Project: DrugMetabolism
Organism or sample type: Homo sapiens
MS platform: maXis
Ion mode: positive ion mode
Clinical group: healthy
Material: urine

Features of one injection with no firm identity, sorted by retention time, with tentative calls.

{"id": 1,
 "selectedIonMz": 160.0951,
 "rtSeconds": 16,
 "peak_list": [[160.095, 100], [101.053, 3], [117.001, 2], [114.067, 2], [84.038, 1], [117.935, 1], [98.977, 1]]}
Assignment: Ion formula probably C7H14NO3+. A better scan would help confirm this.

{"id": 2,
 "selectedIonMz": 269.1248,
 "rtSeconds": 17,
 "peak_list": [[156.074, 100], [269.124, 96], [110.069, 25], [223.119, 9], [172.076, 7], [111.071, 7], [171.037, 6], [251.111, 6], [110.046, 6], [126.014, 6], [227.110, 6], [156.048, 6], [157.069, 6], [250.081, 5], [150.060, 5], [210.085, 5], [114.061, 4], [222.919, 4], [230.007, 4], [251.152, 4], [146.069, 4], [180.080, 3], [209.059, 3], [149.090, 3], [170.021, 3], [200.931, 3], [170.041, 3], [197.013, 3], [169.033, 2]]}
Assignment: Ion formula probably C11H17N4O4+. A better scan would help confirm this.

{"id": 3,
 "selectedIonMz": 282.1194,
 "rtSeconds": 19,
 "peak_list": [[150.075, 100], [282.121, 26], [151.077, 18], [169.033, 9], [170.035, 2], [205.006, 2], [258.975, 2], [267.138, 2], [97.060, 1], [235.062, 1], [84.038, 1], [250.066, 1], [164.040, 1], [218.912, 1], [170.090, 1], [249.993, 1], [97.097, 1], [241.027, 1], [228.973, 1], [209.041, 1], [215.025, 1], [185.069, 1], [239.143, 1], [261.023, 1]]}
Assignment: The ion is C11H16N5O4+. A better scan would help confirm this.

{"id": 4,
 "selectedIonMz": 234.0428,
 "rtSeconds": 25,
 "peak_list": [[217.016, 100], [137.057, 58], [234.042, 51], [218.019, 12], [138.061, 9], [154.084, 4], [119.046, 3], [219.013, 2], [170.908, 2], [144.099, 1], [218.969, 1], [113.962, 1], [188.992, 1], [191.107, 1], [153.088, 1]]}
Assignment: The ion is C8H12NO5S+. A better scan would help confirm this.
Peaks:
- 234.042 = C8H12NO5S+ precursor
- 217.016 = C8H9O5S+ loss of NH3

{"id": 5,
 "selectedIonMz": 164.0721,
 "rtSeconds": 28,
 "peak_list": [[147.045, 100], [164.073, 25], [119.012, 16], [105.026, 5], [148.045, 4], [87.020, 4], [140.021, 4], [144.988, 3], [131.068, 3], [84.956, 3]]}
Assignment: Candidate ion formulas, none certain: C6H14NO2S+, score 0.13. Losses from the precursor: NH3 to 147.045.

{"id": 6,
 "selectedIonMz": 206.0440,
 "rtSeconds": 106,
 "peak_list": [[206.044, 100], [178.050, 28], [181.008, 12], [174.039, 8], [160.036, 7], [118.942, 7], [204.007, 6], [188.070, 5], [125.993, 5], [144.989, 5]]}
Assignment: C10H8NO4+; most likely C10H7NO4 as [M+H]+. No structure assigned.

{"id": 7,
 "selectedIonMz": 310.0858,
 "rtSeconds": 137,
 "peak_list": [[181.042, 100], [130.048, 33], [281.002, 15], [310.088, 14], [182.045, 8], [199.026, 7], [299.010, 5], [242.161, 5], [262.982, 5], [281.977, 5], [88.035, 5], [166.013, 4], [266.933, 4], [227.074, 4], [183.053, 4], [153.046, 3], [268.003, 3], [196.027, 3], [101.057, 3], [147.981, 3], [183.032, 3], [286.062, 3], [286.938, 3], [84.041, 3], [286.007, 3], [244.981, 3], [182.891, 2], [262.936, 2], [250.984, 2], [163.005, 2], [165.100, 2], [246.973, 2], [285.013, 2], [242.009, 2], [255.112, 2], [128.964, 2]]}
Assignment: Candidate ion formulas, none certain: C13H16N3O4S+, score 0.44. Losses from the precursor: C5H7NO3 to 181.042.

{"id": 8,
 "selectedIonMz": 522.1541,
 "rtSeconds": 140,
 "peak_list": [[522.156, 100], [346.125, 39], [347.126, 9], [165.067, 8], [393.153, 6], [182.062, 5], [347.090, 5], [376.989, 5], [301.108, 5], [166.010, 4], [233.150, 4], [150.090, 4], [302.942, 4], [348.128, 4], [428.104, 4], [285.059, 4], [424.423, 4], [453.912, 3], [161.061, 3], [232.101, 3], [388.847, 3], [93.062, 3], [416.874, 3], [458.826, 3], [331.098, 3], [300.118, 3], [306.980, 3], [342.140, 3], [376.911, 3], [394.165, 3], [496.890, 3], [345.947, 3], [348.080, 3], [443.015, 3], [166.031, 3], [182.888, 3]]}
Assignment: C23H28N3O9S+; most likely C23H27N3O9S as [M+H]+. No structure assigned. A better scan would help confirm this.
Peaks:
- 522.156 = C23H28N3O9S+ precursor
- 428.104 = C20H18N3O8+ loss of C3H10OS
- 394.165 = C20H28NO5S+
- 393.153 = C20H25O8+
- 348.080 = C15H14N3O7+
- 182.062 = C9H12NOS+
- 166.031 = C8H8NOS+
- 165.067 = C8H9N2O2+
- 150.090 = C9H12NO+

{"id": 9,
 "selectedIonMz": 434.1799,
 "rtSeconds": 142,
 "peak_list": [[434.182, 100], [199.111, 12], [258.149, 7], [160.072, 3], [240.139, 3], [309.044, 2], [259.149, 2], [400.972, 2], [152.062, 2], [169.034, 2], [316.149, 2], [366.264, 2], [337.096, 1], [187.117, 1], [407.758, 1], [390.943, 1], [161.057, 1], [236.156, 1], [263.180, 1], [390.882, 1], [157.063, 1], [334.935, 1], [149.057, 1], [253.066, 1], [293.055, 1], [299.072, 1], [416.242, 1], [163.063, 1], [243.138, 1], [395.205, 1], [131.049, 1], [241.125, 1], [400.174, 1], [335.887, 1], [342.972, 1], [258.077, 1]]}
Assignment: Candidate ion formulas, none certain: C22H28NO8+, score 0.39. Losses from the precursor: C6H8O6 to 258.149.

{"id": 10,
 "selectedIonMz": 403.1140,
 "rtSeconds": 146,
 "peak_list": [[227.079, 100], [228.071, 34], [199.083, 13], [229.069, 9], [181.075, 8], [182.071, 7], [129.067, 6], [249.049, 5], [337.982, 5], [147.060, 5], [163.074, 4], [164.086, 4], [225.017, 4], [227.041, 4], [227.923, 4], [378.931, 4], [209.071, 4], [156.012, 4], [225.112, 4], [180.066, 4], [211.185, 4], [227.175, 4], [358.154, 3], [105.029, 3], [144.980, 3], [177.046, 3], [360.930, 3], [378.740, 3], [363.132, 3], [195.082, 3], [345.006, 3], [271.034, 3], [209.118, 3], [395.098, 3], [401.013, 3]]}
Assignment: Candidate ion formulas, none certain: C19H19N2O8+, score 0.19. Losses from the precursor: C6H8O6 to 227.079.

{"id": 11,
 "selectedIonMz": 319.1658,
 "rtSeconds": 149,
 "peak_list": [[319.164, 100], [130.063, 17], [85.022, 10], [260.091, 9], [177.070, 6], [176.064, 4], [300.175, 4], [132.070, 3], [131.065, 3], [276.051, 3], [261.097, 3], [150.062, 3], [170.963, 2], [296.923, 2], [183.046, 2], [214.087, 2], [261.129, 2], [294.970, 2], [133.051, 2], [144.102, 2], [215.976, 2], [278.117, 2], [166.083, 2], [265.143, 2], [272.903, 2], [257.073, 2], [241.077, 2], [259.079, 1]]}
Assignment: Ion formula probably C17H23N2O4+. A better scan would help confirm this.

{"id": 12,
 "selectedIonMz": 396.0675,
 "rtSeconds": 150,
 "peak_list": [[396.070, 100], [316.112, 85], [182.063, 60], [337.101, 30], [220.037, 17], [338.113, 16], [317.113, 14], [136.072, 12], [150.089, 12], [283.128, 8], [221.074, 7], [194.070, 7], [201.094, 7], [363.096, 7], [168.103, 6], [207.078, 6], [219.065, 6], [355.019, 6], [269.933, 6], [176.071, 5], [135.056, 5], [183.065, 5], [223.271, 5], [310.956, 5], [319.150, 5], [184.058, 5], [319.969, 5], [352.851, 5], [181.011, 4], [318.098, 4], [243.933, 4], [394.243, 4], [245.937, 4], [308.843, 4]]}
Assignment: C16H18N3O5S2+; most likely C16H17N3O5S2 as [M+H]+. No structure assigned.
Possible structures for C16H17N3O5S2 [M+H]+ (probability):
- COc1c(C)cnc(CSc2nc3ccc(OS(=O)(=O)O)cc3[nH]2)c1C (in silico) 0.18
- none of these 0.82
Peaks:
- 396.070 = C16H18N3O5S2+ precursor
- 316.112 = C16H18N3O2S+ loss of SO3
- 221.074 = C11H13N2OS+
- 219.065 = C12H11O4+
- 194.070 = C12H8N3+
- 182.063 = C9H12NOS+
- 176.071 = C10H10NO2+
- 168.103 = C9H14NO2+
- 136.072 = C3H10N3O3+
- 135.056 = C7H7N2O+

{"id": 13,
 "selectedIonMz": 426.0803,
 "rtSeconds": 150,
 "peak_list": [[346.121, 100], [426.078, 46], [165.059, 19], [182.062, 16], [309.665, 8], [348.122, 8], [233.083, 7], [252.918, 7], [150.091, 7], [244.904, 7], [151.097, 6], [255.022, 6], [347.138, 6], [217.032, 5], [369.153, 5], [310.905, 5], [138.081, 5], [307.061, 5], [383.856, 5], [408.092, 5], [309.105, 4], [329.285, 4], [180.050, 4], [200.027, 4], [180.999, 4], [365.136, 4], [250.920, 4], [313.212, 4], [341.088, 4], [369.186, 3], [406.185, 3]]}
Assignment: C17H20N3O6S2+; most likely C17H19N3O6S2 as [M+H]+. No structure assigned. A better scan would help confirm this.
Peaks:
- 426.078 = C17H20N3O6S2+ precursor
- 346.121 = C17H20N3O3S+ loss of SO3
- 309.105 = C14H17N2O6+
- 307.061 = C15H15O5S+
- 200.027 = C10H6N3S+
- 182.062 = C9H12NOS+
- 165.059 = C6H13O3S+
- 150.091 = C9H12NO+

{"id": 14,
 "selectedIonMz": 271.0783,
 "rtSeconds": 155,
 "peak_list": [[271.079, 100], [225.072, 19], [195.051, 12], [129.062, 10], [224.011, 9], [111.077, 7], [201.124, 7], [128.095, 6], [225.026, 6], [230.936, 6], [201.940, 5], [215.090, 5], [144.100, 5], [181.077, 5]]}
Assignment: The ion is C10H16NaO7+. A better scan would help confirm this.

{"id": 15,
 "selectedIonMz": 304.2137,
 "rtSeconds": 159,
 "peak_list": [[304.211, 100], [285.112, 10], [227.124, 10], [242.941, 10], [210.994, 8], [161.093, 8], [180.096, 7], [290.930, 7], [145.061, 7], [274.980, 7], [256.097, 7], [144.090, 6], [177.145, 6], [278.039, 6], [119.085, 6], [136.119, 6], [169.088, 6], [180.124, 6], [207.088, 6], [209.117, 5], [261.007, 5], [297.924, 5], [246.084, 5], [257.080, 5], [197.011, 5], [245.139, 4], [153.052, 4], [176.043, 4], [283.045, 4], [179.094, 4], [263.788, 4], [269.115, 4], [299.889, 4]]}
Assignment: Ion formula probably C15H30NO5+. A better scan would help confirm this.

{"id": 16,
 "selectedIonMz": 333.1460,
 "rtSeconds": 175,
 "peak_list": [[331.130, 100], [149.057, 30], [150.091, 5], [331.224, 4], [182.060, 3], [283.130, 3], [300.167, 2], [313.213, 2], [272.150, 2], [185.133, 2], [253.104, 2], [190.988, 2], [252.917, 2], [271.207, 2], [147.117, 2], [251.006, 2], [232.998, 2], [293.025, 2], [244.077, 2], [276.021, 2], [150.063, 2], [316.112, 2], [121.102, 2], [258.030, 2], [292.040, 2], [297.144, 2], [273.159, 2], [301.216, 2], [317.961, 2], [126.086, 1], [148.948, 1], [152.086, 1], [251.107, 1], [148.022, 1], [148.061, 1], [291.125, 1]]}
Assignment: Candidate ion formulas, none certain: C17H21N2O5+, score 0.14.
